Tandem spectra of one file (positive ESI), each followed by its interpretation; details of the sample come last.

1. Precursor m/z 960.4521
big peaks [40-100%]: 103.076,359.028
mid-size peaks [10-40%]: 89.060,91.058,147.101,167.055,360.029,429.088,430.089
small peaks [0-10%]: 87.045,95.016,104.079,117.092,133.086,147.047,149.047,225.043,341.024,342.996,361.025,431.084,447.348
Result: Low-mass fragments fit 103.076 C5H11O2+, 89.060 C4H9O2+. Possible markers: 89.060 (polyethylene glycol unit). No formula scored well. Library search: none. Retention time: 9.2 min.

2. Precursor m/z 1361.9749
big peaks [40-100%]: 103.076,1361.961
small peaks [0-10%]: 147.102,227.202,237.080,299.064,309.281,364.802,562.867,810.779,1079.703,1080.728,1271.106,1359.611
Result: Low-mass fragments fit 147.102 C7H15O3+, 103.076 C5H11O2+. No formula scored well. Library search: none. Retention time: 10.2 min.

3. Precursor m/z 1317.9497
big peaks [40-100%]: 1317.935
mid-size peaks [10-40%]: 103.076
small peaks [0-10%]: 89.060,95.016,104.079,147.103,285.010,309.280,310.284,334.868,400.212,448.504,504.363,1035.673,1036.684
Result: Low-mass fragments fit 147.103 C7H15O3+, 103.076 C5H11O2+, 89.060 C4H9O2+. No formula scored well. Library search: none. Retention time: 10.3 min.

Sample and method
Species: Homo sapiens
Instrument: Q Exactive
Study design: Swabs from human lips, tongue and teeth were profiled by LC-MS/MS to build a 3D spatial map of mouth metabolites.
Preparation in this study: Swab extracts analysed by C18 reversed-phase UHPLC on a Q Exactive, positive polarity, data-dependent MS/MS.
Method: C18 RP-UHPLC, Q Exactive, positive mode
Material: mouth swab
Project: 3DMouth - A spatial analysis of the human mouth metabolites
Keywords: Human, Swab, Mouth, Teeth
